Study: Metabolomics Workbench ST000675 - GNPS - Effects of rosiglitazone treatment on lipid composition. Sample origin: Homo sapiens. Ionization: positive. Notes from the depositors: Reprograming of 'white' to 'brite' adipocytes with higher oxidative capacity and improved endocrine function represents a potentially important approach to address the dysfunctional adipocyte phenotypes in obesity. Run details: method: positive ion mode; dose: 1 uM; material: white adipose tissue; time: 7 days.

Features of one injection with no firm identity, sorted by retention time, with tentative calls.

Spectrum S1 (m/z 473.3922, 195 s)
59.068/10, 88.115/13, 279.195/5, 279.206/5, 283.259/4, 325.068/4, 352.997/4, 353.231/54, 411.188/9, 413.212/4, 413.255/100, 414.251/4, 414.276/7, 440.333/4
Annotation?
Best ion formula, uncertain: C26H53N2O5+. Another ion of the same compound would help confirm this. Some main peaks are unassigned, so the spectrum may be mixed.

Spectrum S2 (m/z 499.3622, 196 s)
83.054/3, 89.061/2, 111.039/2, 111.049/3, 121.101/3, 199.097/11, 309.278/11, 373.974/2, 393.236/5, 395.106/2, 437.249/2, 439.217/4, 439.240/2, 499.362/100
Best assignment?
By mass alone: 121.101 C9H13+, 89.061 C4H9O2+. No confident formula. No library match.

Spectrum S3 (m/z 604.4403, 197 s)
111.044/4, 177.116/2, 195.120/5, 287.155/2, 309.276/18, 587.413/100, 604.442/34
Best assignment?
No confident formula. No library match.

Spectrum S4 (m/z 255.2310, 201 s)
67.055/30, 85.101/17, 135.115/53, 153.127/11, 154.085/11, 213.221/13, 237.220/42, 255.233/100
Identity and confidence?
Best ion formula, uncertain: C16H31O2+.
Peak assignments: m/z 67.055 C5H7+; m/z 85.101 C6H13+; m/z 153.127 C10H17O+; m/z 213.221 C14H29O+; m/z 237.220 C16H29O+; m/z 255.233 precursor

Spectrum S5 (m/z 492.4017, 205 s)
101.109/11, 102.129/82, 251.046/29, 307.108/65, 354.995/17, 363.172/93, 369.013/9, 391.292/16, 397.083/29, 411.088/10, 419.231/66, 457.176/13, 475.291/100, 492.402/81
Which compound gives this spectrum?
By mass alone: 102.129 C6H16N+. No confident formula. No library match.

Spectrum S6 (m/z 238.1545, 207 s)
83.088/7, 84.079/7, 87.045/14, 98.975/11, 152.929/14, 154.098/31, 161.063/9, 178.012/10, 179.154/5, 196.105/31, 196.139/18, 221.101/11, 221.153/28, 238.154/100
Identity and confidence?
By mass alone: 87.045 C4H7O2+, 84.079 C5H10N+. No confident formula. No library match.

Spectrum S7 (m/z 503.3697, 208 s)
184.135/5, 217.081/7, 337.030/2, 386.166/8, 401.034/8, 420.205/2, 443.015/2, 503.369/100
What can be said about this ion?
The ion is C29H52NaO5+. Another ion of the same compound would help confirm this.

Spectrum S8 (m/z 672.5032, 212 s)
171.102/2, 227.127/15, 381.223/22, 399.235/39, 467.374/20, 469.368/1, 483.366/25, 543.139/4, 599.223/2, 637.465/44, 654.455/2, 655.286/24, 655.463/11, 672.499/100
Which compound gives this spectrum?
Best ion formula, uncertain: C37H70NO9+.
Peak assignments: m/z 171.102 C9H15O3+; m/z 227.127 C12H19O4+; m/z 399.235 C21H35O7+; m/z 467.374 C28H51O5+; m/z 483.366 C28H51O6+; m/z 637.465 C37H65O8+; m/z 672.499 precursor

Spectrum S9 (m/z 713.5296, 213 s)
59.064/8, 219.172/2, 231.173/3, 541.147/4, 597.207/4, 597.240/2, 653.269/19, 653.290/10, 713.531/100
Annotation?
Best ion formula, uncertain: C39H73N2O9+. Another ion of the same compound would help confirm this.

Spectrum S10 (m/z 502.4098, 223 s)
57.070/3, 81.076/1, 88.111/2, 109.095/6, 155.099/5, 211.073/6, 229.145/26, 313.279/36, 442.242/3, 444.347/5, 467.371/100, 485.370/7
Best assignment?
Best ion formula, uncertain: C28H56NO6+.
Peak assignments: m/z 229.145 C12H21O4+; m/z 467.371 C28H51O5+

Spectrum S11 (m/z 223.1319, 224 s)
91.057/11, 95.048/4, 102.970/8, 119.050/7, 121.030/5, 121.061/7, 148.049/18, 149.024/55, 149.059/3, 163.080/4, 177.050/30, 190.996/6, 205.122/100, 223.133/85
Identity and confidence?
C13H19O3+; most likely C13H18O3 as [M+H]+. No structure assigned.

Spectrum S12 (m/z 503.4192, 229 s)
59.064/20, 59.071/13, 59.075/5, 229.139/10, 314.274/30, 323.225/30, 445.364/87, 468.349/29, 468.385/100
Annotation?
Neutral losses: H2O + NH3 to 468.385. Tentative formulas, best first: C31H55N2O3+, score 0.20. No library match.

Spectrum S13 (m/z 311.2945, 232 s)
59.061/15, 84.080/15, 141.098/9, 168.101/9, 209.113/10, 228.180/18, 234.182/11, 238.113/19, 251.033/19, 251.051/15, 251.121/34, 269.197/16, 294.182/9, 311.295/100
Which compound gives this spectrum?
By mass alone: 84.080 C5H10N+, 59.061 C2H7N2+. No confident formula. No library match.

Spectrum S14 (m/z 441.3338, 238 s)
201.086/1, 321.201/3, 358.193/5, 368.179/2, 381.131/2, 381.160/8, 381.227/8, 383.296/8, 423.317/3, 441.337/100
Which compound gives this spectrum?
Best ion formula, uncertain: C29H45O3+.

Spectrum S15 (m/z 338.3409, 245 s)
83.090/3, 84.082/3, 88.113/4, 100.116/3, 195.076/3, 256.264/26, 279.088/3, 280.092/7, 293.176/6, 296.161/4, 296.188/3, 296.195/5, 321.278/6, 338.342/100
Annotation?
Best ion formula, uncertain: C22H44NO+. The call may need more than this one scan.
